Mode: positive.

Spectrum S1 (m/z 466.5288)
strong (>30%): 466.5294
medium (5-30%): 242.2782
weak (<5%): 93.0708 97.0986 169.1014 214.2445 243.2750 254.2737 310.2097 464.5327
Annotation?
Best ion formula, uncertain: C32H68N+. A better scan would help confirm this. Retention 12.1 min.

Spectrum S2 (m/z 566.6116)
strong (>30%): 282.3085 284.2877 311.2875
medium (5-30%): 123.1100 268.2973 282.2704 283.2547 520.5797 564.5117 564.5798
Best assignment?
Unassigned. Retention 12.1 min.

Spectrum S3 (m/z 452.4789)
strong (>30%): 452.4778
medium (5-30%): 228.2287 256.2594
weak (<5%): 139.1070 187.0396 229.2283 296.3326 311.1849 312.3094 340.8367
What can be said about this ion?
Best ion formula, uncertain: C30H62NO+. A better scan would help confirm this. Retention 12.2 min.

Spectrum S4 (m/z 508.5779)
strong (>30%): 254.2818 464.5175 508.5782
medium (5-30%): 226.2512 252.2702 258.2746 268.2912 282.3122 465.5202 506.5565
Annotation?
Best ion formula, uncertain: C35H74N+. Estimated probability 0.88. Retention 12.5 min.
Annotated peaks: 508.5782 = C35H74N+ (precursor); 464.5175 = C32H66N+; 254.2818 = C17H36N+; 226.2512 = C15H32N+

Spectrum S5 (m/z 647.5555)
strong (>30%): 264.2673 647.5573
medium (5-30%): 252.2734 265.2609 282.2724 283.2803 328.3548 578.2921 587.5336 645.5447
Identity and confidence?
Precursor loses C2H4O2 to 587.5336. Retention 12.5 min.

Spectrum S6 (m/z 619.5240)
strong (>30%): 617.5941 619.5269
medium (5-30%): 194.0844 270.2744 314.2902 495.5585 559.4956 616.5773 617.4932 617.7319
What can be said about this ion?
Best ion formula, uncertain: C39H71O5+. A better scan would help confirm this. Some main peaks are unassigned, so the spectrum may be mixed. Retention 12.6 min.

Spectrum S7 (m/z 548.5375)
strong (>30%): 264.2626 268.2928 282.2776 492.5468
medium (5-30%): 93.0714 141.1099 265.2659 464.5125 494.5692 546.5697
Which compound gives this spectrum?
Best ion formula, uncertain: C36H70NO2+. Some main peaks are unassigned, so the spectrum may be mixed. Retention 12.6 min.

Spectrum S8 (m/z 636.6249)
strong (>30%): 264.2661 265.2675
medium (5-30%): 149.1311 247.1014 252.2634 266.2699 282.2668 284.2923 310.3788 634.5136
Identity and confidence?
C41H82NO3+; most likely C41H81NO3 as [M+H]+. No structure assigned. Retention 12.6 min.

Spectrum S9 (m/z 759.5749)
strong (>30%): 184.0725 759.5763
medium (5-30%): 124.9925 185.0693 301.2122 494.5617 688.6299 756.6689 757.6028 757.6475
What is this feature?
A weak lead: SM 40:6;O2, C45H81N2O6P, [M+H-H2O]+. Estimated probability 0.58. Retention 12.8 min.
Annotated peaks: 759.5763 = C45H80N2O5P+ (precursor); 494.5617 = C34H72N+; 185.0693 = C11H9N2O+

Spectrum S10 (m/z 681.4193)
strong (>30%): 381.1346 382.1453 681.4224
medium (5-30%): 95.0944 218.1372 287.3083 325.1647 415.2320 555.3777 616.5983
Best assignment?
Not annotated. Retention 13.1 min.

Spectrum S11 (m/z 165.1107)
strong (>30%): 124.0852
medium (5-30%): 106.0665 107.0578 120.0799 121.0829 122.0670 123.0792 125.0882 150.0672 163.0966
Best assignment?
Small ions: 120.0799 C8H10N+. Retention 13.2 min.

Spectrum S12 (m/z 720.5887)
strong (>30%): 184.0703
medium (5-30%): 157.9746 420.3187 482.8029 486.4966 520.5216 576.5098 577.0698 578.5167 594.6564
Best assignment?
Best ion formula, uncertain: C40H83NO7P+. Retention 13.3 min.

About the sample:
Organism listed for the study: Homo sapiens
Mass spectrometer: maXis
Dose: pH 6.5
Data set: WinCF pH Experiment Dec 2015
Repository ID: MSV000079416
